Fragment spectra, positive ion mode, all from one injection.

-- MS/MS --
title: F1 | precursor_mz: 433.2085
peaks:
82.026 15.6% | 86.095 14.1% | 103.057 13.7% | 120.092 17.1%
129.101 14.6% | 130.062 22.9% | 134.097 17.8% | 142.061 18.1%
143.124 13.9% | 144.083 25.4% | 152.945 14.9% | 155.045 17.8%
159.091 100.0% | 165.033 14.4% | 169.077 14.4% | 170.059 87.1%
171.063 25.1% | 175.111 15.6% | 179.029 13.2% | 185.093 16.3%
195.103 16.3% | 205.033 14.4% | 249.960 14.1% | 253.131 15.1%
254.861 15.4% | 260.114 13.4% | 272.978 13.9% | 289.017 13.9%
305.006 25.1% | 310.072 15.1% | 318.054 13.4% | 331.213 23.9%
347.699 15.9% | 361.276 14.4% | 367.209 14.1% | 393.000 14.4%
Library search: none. No formula scored well. Low-mass fragments fit 159.091 C10H11N2+, 134.097 C9H12N+. Observed at 3.9 min.

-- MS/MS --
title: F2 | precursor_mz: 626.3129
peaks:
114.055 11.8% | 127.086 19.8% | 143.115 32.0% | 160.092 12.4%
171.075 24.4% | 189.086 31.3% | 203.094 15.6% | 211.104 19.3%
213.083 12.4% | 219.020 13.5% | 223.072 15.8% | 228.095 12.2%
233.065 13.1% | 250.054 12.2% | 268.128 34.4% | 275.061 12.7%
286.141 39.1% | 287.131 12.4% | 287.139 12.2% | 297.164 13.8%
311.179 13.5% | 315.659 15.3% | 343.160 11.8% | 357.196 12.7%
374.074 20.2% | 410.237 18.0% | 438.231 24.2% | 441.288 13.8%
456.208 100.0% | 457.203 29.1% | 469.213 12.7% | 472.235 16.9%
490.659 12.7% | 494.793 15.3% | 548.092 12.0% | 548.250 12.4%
Ion formula probably C27H44N7O10+. This spectrum alone may not be enough to confirm it. Observed at 2.9 min.
Peaks:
- 114.055: C5H8NO2+
- 127.086: C6H11N2O+
- 171.075: C5H9N5O2+•
- 189.086: C7H13N2O4+
- 211.104: C5H15N4O5+
- 213.083: C4H13N4O6+
- 287.139: C16H19N2O3+
- 456.208: C19H30N5O8+
- 548.250: C26H36N4O9+•

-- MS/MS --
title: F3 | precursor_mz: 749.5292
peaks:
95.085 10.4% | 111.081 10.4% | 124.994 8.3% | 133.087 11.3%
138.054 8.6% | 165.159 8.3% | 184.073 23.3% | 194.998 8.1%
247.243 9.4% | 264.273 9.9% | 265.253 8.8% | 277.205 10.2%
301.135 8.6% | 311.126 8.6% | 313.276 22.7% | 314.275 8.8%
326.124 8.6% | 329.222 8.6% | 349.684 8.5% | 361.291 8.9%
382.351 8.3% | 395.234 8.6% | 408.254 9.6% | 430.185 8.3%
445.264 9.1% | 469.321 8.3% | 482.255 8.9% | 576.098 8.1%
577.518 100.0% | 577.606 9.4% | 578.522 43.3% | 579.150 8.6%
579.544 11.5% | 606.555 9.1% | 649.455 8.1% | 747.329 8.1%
Ion formula probably C40H78O10P+. Observed at 8.3 min.
Peaks:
- 95.085: C7H11+
- 111.081: C7H11O+
- 184.073: C9H12O4+•
- 247.243: C18H31+
- 265.253: C18H33O+
- 313.276: C19H37O3+
- 329.222: C18H34O3P+
- 361.291: C27H37+
- 577.518: C37H69O4+
- 649.455: C38H66O6P+

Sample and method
Organism or sample type: Pseudomonas aeruginosa
Mass spectrometer: maXis
Sample: treatment: bicarbonate; strain: PA14
Title: Bicarbonate and Pseudomonas 3D
Accession: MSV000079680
